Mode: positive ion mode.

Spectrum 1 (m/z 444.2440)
444.2452	70.4 [C18H38NO11+ precursor];
398.2395	28.6 [C17H36NO9+];
229.1553	33.5;
136.0620	9.8;
135.0441	6.9 [C8H7O2+];
133.0862	39.2;
116.0710	8.2 [C5H10NO2+];
89.0598	100.0 [C4H9O2+];
87.0444	11.8 [C4H7O2+];
86.0966	6.7 [C5H12N+];
75.0444	6.8 [C3H7O2+];
73.0286	83.9 [C3H5O2+];
72.0448	44.8 [C3H6NO+];
70.0655	16.9 [C4H8N+]
Annotation: Best ion formula, uncertain: C18H38NO11+. Confidence 0.58. It comes off at 1.9 min.
Ranked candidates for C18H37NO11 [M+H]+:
NC(C(=O)O)C(O)COCCOCCOCCOCCOCCOCCOCCO (in silico) 14%
other 86%

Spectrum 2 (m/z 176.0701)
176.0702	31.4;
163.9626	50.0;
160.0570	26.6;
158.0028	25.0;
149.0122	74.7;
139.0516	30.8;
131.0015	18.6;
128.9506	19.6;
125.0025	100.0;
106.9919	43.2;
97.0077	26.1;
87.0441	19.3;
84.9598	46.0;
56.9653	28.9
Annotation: Ion formula C10H10NO2+; adduct and structure open. This scan alone may not settle the call. Much of the strong signal is not assigned to this ion. It comes off at 1.9 min.

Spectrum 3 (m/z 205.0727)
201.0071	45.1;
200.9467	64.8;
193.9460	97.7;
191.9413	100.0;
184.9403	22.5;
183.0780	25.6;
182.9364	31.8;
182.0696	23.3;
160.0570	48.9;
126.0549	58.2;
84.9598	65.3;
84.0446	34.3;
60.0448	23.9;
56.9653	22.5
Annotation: Small ions: 126.0549 C6H8NO2+, 84.0446 C4H6NO+, 60.0448 C2H6NO+. It comes off at 1.9 min.

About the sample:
Organism or sample type: Homo sapiens
Mass spectrometer: Q Exactive
Study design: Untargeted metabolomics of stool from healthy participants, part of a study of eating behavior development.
Clinical group: healthy
Material: stool
Method: C18 RP-UHPLC, Q Exactive, positive mode
Extract: ethanol-water (9:1)
Dataset: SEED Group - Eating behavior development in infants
Tags: Metabolomics
